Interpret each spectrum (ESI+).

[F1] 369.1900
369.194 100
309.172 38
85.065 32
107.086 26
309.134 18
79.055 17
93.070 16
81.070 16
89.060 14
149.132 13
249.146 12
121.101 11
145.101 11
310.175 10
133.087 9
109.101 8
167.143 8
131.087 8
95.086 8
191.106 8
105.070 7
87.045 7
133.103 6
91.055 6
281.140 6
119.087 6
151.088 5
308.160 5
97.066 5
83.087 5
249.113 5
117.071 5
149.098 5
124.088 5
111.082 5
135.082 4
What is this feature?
Mass differences fit C2H4O2 to 309.172. Low-mass fragments fit 95.086 C7H11+, 89.060 C4H9O2+, 87.045 C4H7O2+, 83.087 C6H11+, 81.070 C6H9+, 79.055 C6H7+. Commonly read as 89.060 (polyethylene glycol unit), though other structures fit. Ranked ion formulas (unconfirmed): C19H29O7+ 0.48. RT = 233 s

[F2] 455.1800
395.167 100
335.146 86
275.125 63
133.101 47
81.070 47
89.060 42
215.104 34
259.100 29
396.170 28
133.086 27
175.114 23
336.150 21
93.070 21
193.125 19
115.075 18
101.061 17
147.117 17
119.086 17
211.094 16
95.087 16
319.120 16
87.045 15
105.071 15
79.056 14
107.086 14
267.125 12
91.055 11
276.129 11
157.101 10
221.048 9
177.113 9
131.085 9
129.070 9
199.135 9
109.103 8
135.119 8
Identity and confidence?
Low-mass fragments fit 135.119 C10H15+, 109.103 C8H13+, 95.087 C7H11+, 91.055 C7H7+, 89.060 C4H9O2+, 87.045 C4H7O2+, 81.070 C6H9+, 79.056 C6H7+. Commonly read as 89.060 (polyethylene glycol unit), though other structures fit. RT = 239 s

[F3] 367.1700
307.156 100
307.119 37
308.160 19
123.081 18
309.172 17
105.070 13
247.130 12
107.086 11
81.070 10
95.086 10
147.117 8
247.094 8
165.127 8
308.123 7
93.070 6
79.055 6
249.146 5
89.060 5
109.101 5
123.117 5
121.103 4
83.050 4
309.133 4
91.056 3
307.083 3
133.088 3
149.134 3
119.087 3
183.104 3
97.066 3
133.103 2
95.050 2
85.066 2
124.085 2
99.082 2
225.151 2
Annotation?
Low-mass fragments fit 93.070 C7H9+, 81.070 C6H9+, 79.055 C6H7+. Ranked ion formulas (unconfirmed): C17H28NaO7+ 0.09. RT = 238 s

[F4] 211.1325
151.112 100 "C10H15O+ (C2H4O2 lost)"
93.070 65 "C7H9+"
81.070 36 "C6H9+"
109.101 32 "C8H13+"
95.050 32 "C6H7O+"
107.086 31 "C8H11+"
123.117 24 "C9H15+ (C3H4O3 lost)"
133.101 23
109.065 21 "C7H9O+"
79.055 19 "C6H7+"
95.086 17 "C7H11+"
123.081 17 "C8H11O+ (C4H8O2 lost)"
105.070 15 "C8H9+"
152.115 14
91.055 11 "C7H7+"
135.117 11 "C10H15+ (C2H4O3 lost)"
83.086 7 "C6H11+"
83.050 6 "C5H7O+"
211.135 6 "C12H19O3+ precursor"
94.074 6
149.132 5 "C11H17+ (CH2O3 lost)"
97.065 5 "C6H9O+"
153.127 5 "C10H17O+ (C2H2O2 lost)"
121.101 5 "C9H13+ (C3H6O3 lost)"
111.081 4 "C7H11O+"
189.094 4
85.065 4
110.105 4
171.011 3
134.104 3
82.074 3
97.102 3
124.122 2
96.054 2
167.145 2
195.140 2
Annotation?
The ion is C12H19O3+. A better scan would help confirm this. (p = 0.98). RT = 235 s

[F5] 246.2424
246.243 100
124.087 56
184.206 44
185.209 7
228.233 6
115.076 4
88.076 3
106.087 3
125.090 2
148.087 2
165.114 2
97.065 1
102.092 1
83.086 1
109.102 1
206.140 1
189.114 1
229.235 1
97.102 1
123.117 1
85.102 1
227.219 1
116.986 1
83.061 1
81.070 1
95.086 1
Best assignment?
Ion C14H32NO2+, likely [M+H]+ of C14H31NO2; structure open. RT = 238 s

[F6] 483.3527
117.091 100 "C6H13O2+"
175.133 26 "C9H19O3+"
89.060 17 "C4H9O2+"
115.076 11 "C6H11O2+"
133.086 10
87.045 8 "C4H7O2+"
447.347 8
233.175 7 "C12H25O4+"
118.094 7
99.081 6 "C6H11O+"
81.070 4
177.112 3
199.133 3
176.136 3
133.101 3
101.096 3
109.101 3
107.086 3
95.086 3
79.055 3
97.065 2
93.070 2
183.140 2
102.068 2
105.070 2
448.349 2
121.101 2
135.117 2
101.061 2
423.207 2
119.087 2
434.055 2
91.055 1
189.166 1
81.035 1
83.050 1
Which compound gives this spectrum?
Tentatively PPG (8), CC(O)COC(C)COC(C)COC(C)COC(C)COC(C)COC(C)COC(C)CO (C24H50O9, [M+H]+). (p = 0.61). RT = 232 s.
Candidates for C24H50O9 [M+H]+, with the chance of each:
- PPG (8), CC(O)COC(C)COC(C)COC(C)COC(C)COC(C)COC(C)COC(C)CO: 0.61
- OCCCOCCCOCCCOCCCOCCCOCCCOCCCOCCCO: 0.03
- CC(O)COC(C)COC(C)COC(C)COCC(C)OCC(C)OCC(C)OCC(C)O: 0.03
- something else: 0.33

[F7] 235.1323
175.112 100 "C12H15O+ (C2H4O2 lost)"
193.049 94
235.133 69 "C14H19O3+ precursor"
133.101 68
105.070 56 "C8H9+"
149.023 49 "C8H5O3+ (C6H14 lost)"
142.078 48
131.086 45 "C10H11+"
91.055 41 "C7H7+"
117.070 33 "C9H9+"
129.070 29 "C10H9+"
119.086 28 "C9H11+"
157.101 23 "C12H13+ (C2H6O3 lost)"
147.080 21 "C10H11O+ (C4H8O2 lost)"
176.115 17
121.065 15 "C8H9O+"
133.065 14 "C9H9O+"
147.117 11 "C11H15+ (C3H4O3 lost)"
79.055 9 "C6H7+"
109.065 9 "C7H9O+"
134.104 9
81.070 8 "C6H9+"
93.070 8 "C7H9+"
95.049 8 "C6H7O+"
143.083 8
97.065 7 "C6H9O+"
107.086 7 "C8H11+"
193.125 7 "C12H17O2+ (C2H2O lost)"
158.104 6
106.074 5
115.056 5 "C9H7+"
83.050 5 "C5H7O+"
95.087 5 "C7H11+"
160.090 5
177.057 4
145.103 4 "C11H13+ (C3H6O3 lost)"
Which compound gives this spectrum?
Ion C14H19O3+, likely [M+H]+ of C14H18O3; structure open. (p = 0.83). RT = 233 s

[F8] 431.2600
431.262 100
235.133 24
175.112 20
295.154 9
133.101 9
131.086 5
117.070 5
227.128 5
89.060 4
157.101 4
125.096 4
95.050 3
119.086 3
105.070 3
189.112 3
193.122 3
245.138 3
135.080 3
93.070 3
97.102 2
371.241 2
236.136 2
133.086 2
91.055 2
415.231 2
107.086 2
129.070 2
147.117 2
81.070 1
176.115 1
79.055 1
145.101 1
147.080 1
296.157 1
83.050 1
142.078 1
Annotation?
Mass differences fit C2H4O2 to 371.241. Low-mass fragments fit 97.102 C7H13+, 89.060 C4H9O2+, 81.070 C6H9+, 79.055 C6H7+. Commonly read as 89.060 (polyethylene glycol unit), though other structures fit. RT = 239 s

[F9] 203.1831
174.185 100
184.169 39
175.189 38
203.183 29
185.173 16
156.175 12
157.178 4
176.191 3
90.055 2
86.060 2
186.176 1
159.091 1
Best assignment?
Ion C11H24NO2+, likely [M+H]+ of C11H23NO2; structure open. The selected precursor is its M+1 isotope peak. (p = 0.90). RT = 239 s

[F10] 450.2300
133.101 100
193.122 97 "C12H17O2+"
175.112 90 "C12H15O+"
95.086 48 "C7H11+"
245.138 46 "C12H21O5+"
147.117 42 "C11H15+"
313.164 41 "C16H25O6+"
93.070 36 "C7H9+"
253.143 34 "C14H21O4+"
227.128 32 "C12H19O4+"
189.112 29 "C9H17O4+"
119.086 29 "C9H11+"
105.070 25 "C8H9+"
125.096 23 "C8H13O+"
115.076 23 "C6H11O2+"
107.086 18 "C8H11+"
131.086 17 "C10H11+"
194.125 16
176.115 15
415.232 14
97.102 13 "C7H13+"
91.055 12 "C7H7+"
134.104 12
157.101 10 "C12H13+"
79.055 9 "C6H7+"
147.080 9 "C10H11O+"
314.168 9
81.070 8 "C6H9+"
89.060 8 "C4H9O2+"
109.101 8 "C8H13+"
85.029 7 "C4H5O2+"
129.070 7 "C10H9+"
246.142 7
163.042 6
103.022 6
211.133 6 "C12H19O3+"
What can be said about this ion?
Best ion formula, uncertain: C20H36NO10+. This ion alone may not settle the call. (p = 0.55). RT = 237 s

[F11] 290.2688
290.268 100 "C16H36NO3+ precursor"
95.086 57 "C7H11+"
228.232 48 "C14H30NO+ (C2H6O2 lost)"
215.127 10
88.076 9 "C4H10NO+"
229.235 9
155.106 7 "C9H15O2+"
102.092 6 "C5H12NO+"
135.117 5 "C10H15+"
272.258 3 "C16H34NO2+ (H2O lost)"
153.127 3 "C10H17O+"
213.148 2
93.070 2
109.101 1
101.060 1
107.086 1
113.096 1
273.261 1
137.096 1
81.070 1
136.120 1
132.101 1
150.112 1
What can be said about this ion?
[M+H]+ of C16H35NO3; a weak lead is 2-[decyl-[2-(2-hydroxyethoxy)ethyl]amino]ethanol, CCCCCCCCCCN(CCO)CCOCCO or something close to it. (p = 0.69). RT = 235 s.
Candidates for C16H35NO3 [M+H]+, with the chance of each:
- 2-[decyl-[2-(2-hydroxyethoxy)ethyl]amino]ethanol, CCCCCCCCCCN(CCO)CCOCCO: 0.69
- something else: 0.31

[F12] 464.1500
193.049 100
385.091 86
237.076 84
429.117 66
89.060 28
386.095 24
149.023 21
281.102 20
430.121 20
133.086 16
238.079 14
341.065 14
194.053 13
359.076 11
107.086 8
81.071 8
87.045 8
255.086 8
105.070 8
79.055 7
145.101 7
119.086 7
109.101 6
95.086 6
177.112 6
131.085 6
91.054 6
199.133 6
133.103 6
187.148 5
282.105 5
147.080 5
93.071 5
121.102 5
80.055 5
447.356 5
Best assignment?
Mass differences fit H2O + NH3 to 429.117. Low-mass fragments fit 89.060 C4H9O2+, 87.045 C4H7O2+, 81.071 C6H9+, 79.055 C6H7+. Commonly read as 89.060 (polyethylene glycol unit), though other structures fit. Ranked ion formulas (unconfirmed): C17H26N3O12+ 0.11. RT = 233 s

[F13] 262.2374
262.237 100 "C14H32NO3+ precursor"
214.216 38 "C13H28NO+ (CH4O2 lost)"
122.081 8 "C4H12NO3+"
215.220 6
88.076 6 "C4H10NO+"
118.086 3 "C5H12NO2+"
244.227 2 "C14H30NO2+ (H2O lost)"
86.061 1
85.102 1
104.071 1
Identity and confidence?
Ion C14H32NO3+, likely [M+H]+ of C14H31NO3; structure open. (p = 0.82). RT = 237 s.
Candidates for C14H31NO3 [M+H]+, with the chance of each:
- N,N-bis(2-hydroxyethyl)decan-1-amine oxide, CCCCCCCCCC[N+]([O-])(CCO)CCO: 0.35
- something else: 0.65

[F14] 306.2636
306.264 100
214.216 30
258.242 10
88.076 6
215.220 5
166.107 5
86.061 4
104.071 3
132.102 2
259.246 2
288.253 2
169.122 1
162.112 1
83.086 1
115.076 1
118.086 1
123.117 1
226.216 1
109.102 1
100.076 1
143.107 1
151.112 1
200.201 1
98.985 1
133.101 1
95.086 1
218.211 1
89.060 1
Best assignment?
Ranked ion formulas (unconfirmed): C16H36NO4+ 0.79. If C16H36NO4+: fragment formulas: 288.253 C16H34NO3+, 258.242 C15H32NO2+, 214.216 C13H28NO+, 166.107 C6H16NO4+, 162.112 C7H16NO3+, 132.102 C6H14NO2+, 115.076 C6H11O2+, 104.071 C4H10NO2+, 88.076 C4H10NO+, 86.061 C4H8NO+, 83.086 C6H11+. RT = 237 s

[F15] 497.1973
497.197 100 "C22H34NaO11+ precursor"
115.076 84 "C6H11O2+"
117.091 81 "C6H13O2+"
437.177 57 "C20H30NaO9+ (C2H4O2 lost)"
377.156 46
89.060 30 "C4H9O2+"
175.133 27 "C9H19O3+"
175.112 24 "C12H15O+"
235.133 22
317.136 21 "C16H22NaO5+"
133.086 19
97.065 17 "C6H9O+"
438.181 15
133.101 15
87.045 14 "C4H7O2+"
117.070 12 "C9H9+"
95.050 12 "C6H7O+"
233.174 11 "C12H25O4+"
378.160 10
131.085 10 "C10H11+"
105.070 9 "C8H9+"
439.190 8 "C20H32NaO9+ (C2H2O2 lost)"
91.055 8 "C7H7+"
81.070 8 "C6H9+"
299.167 7 "C19H23O3+"
93.070 7 "C7H9+"
131.071 7 "C6H11O3+"
447.346 6
107.086 6 "C8H11+"
95.086 6 "C7H11+"
177.112 6
79.055 6 "C6H7+"
257.115 5 "C14H18NaO3+"
159.117 5 "C12H15+"
109.101 5 "C8H13+"
157.101 5 "C12H13+"
Best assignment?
Ion C22H34NaO11+, likely [M+Na]+ of C22H34O11; structure open. A better scan would help confirm this. (p = 0.72). RT = 239 s

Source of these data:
Organism: Homo sapiens
Acquired on: Q Exactive
Preparation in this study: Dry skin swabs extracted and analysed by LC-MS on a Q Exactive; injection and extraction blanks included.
Run details: time: 6 days since placement; clinical group: post rupture; material: skin swab, left hip (dry swab)
Project: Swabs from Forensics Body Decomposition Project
Tags: Corpse, Swab, Decomposition
